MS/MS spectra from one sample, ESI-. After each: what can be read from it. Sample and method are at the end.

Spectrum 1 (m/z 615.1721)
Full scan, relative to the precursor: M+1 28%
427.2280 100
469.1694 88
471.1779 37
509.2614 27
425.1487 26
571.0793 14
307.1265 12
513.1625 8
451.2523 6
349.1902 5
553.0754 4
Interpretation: Ion formula C30H31O14-; adduct and structure open. This scan alone may not settle the call. Retention time: 56.0 min. CE 35.

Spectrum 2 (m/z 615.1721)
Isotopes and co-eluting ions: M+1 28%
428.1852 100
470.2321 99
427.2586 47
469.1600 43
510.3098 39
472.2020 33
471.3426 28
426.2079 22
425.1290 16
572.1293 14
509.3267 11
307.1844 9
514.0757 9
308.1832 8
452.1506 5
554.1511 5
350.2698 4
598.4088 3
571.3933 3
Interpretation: Ion formula C30H31O14-; adduct and structure open. This scan alone may not settle the call. Much of the strong signal is not assigned to this ion. Retention time: 56.0 min. CE 35.

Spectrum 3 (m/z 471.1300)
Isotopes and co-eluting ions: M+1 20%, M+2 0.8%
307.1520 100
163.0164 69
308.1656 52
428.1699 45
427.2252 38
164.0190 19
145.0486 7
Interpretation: Ion formula C24H23O10-; adduct and structure open. This scan alone may not settle the call. Much of the strong signal is not assigned to this ion. Retention time: 56.0 min. CE 35.

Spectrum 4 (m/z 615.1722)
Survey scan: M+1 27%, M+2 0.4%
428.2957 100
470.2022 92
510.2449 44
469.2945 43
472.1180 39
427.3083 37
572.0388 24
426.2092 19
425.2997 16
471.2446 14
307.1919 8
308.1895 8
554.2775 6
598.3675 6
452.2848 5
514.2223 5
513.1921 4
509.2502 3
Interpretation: Ion formula C30H31O14-; adduct and structure open. This scan alone may not settle the call. Much of the strong signal is not assigned to this ion. Retention time: 56.0 min. CE 35.

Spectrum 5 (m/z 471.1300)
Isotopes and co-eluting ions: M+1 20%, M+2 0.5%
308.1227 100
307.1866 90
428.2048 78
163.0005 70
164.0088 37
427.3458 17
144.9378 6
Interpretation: Ion formula C24H23O10-; adduct and structure open. This scan alone may not settle the call. Much of the strong signal is not assigned to this ion. Retention time: 56.0 min. CE 35.

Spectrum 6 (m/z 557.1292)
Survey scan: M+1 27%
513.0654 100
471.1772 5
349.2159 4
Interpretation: C27H25O13-; most likely C27H26O13 as [M-H]-. No structure assigned. This scan alone may not settle the call. Retention time: 56.0 min. CE 35.
Peaks:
- m/z 513.0654 C24H17O13- (loss of C3H8)

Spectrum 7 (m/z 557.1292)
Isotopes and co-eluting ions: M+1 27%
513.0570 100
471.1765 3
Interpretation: Tentative composition C27H25O13-. This scan alone may not settle the call. Much of the strong signal is not assigned to this ion. Retention time: 56.0 min. CE 35.

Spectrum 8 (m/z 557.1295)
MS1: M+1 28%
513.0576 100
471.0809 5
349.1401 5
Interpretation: Tentative composition C27H25O13-. This scan alone may not settle the call. Much of the strong signal is not assigned to this ion. Retention time: 56.1 min. CE 35.

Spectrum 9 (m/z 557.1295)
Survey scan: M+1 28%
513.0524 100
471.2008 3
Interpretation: Tentative composition C27H25O13-. This scan alone may not settle the call. Much of the strong signal is not assigned to this ion. Retention time: 56.1 min. CE 35.

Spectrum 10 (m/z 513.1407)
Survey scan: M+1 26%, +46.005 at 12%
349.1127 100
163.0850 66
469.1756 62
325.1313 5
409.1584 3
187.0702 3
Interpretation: Ion formula C26H25O11-; adduct and structure open. This scan alone may not settle the call. Much of the strong signal is not assigned to this ion. Retention time: 56.1 min. CE 35.

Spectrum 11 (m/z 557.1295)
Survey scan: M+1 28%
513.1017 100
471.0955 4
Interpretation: C27H25O13-; most likely C27H26O13 as [M-H]-. No structure assigned. This scan alone may not settle the call. Retention time: 56.1 min. CE 35.
Peaks:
- m/z 513.1017 C25H21O12- (loss of C2H4O)

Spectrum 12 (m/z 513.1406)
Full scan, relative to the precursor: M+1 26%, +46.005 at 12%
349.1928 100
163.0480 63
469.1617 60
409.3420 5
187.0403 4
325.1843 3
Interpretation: Ion formula C26H25O11-; adduct and structure open. This scan alone may not settle the call. Much of the strong signal is not assigned to this ion. Retention time: 56.1 min. CE 35.

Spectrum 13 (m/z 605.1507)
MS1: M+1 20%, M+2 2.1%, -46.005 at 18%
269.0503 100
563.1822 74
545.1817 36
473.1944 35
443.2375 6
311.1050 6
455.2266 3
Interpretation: Tentative composition C28H29O15-. Much of the strong signal is not assigned to this ion. Retention time: 56.3 min. CE 35.

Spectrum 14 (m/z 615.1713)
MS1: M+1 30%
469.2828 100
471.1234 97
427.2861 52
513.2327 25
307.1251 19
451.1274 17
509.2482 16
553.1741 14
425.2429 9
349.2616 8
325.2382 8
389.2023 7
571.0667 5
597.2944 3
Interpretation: Ion formula C30H31O14-; adduct and structure open. This scan alone may not settle the call. Much of the strong signal is not assigned to this ion. Retention time: 56.3 min. CE 35.

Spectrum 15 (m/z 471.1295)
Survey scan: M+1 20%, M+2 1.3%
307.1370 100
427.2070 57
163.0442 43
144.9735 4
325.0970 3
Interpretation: Ion formula C24H23O10-; adduct and structure open. This scan alone may not settle the call. Much of the strong signal is not assigned to this ion. Retention time: 56.3 min. CE 35.

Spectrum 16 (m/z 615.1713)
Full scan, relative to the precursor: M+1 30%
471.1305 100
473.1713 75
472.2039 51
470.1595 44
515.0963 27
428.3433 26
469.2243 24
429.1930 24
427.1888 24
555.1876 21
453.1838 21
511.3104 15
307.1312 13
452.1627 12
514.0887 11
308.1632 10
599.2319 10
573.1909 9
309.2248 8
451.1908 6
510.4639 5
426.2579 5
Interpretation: Ion formula C30H31O14-; adduct and structure open. This scan alone may not settle the call. Retention time: 56.3 min. CE 35.

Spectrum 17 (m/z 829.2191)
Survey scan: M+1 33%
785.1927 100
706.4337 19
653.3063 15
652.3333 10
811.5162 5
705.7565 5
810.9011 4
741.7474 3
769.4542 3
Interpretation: Tentative composition C39H41O20-. Retention time: 56.3 min. CE 35.
Peaks:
- m/z 785.1927 C37H37O19- (loss of C2H4O)

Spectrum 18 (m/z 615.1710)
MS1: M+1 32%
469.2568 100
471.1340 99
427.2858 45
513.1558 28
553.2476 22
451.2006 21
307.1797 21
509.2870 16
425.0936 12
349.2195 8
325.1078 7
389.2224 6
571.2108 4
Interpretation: Ion formula C30H31O14-; adduct and structure open. This scan alone may not settle the call. Much of the strong signal is not assigned to this ion. Retention time: 56.4 min. CE 35.

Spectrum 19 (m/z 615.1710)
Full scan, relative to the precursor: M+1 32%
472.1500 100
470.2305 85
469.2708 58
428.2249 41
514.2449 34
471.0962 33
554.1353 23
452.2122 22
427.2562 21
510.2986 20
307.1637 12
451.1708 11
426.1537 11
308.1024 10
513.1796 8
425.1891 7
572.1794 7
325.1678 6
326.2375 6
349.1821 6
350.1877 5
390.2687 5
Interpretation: Ion formula C30H31O14-; adduct and structure open. This scan alone may not settle the call. Much of the strong signal is not assigned to this ion. Retention time: 56.4 min. CE 35.

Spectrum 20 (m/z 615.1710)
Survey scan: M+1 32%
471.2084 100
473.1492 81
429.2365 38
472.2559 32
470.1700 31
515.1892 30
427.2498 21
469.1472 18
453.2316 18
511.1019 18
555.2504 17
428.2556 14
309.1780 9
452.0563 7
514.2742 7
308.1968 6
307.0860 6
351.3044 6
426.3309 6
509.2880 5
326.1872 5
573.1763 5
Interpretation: Ion formula C30H31O14-; adduct and structure open. This scan alone may not settle the call. Much of the strong signal is not assigned to this ion. Retention time: 56.4 min. CE 35.

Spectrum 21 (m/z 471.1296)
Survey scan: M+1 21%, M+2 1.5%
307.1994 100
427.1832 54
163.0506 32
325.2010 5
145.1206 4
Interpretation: Ion formula C24H23O10-; adduct and structure open. This scan alone may not settle the call. Much of the strong signal is not assigned to this ion. Retention time: 56.4 min. CE 35.

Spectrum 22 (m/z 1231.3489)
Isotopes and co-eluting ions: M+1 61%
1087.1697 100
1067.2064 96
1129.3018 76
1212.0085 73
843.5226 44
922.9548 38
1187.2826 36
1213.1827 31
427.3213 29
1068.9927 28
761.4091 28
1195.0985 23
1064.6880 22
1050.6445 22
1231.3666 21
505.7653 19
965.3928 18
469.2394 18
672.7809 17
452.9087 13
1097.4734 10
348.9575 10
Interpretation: Tentative composition C60H63O28-. This ion alone may not settle the call. Much of the strong signal is not assigned to this ion. Retention time: 56.4 min. CE 35.

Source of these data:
Listed for the study as a whole: Petroselinum crispum, blank sample
Instrument: LTQ-FT (Thermo Fisher Scientific)
Run details: cultivar: Paramount; organism: Petroselinum crispum; tissue: shoot; treatment: greenhouse grown, 34S labeled
Study: LC-MS analysis of parsley
